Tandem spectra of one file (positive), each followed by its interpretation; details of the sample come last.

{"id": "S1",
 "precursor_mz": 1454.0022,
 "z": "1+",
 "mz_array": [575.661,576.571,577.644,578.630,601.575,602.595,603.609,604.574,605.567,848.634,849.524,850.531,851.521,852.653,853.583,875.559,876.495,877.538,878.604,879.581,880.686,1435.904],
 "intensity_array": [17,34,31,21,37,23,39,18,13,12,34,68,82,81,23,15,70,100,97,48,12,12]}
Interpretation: Tentative composition C81H147O17P2+. Another ion of the same compound would help confirm this. Much of the strong signal is not assigned to this ion. RT = 66.0 min

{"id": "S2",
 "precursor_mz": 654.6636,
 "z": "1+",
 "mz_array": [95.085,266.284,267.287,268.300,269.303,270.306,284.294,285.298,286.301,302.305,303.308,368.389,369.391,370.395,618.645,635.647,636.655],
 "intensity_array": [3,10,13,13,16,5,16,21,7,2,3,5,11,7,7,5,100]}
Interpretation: Tentative composition C42H86NO3+. The selected precursor is its M+2 isotope peak. RT = 66.1 min

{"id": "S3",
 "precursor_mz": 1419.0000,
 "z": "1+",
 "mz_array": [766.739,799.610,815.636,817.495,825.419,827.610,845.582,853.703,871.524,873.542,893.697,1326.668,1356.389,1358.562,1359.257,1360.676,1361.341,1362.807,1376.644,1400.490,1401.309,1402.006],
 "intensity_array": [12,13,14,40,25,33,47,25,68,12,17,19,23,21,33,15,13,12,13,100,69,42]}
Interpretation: Tentative composition C77H146NO17P2+. Much of the strong signal is not assigned to this ion. RT = 66.1 min

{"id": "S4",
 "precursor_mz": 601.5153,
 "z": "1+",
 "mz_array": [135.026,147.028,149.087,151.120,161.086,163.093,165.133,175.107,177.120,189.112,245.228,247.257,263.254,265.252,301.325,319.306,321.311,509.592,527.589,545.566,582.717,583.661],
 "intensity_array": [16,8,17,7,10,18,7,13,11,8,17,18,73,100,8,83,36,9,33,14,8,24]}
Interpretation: Tentative composition C39H69O4+. RT = 66.1 min

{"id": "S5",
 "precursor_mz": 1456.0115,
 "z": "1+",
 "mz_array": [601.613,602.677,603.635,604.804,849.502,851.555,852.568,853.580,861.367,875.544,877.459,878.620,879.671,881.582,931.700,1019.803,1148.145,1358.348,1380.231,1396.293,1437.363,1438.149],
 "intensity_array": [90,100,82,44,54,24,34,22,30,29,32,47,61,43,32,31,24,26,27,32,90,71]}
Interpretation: Tentative composition C81H149O17P2+. Another ion of the same compound would help confirm this. Much of the strong signal is not assigned to this ion. RT = 66.2 min

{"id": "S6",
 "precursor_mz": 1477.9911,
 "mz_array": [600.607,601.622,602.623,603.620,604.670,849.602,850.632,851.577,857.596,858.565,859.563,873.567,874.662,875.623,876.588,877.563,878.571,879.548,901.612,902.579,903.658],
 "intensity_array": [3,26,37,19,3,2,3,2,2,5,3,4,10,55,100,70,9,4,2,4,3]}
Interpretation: Tentative composition C81H146NaO17P2+. The selected precursor is its M+2 isotope peak. RT = 66.2 min

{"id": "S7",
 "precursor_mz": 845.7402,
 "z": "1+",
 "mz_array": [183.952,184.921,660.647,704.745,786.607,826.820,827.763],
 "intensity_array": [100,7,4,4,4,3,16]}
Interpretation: Tentative composition C49H102N2O6P+. This scan alone may not settle the call. Much of the strong signal is not assigned to this ion. RT = 66.4 min

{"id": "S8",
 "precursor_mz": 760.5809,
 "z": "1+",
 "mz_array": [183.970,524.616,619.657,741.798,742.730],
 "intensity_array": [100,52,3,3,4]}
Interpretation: Tentative composition C42H83NO8P+. This scan alone may not settle the call. Much of the strong signal is not assigned to this ion. RT = 66.4 min

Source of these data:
Organism: Homo sapiens
Mass spectrometer: LTQ Orbitrap Velos
Method: lipidomics, positive mode
Material: Calu-3 2B4 cells
Time: 18 hours
Treatment: MERS-CoV delta16 mutant infection
Title: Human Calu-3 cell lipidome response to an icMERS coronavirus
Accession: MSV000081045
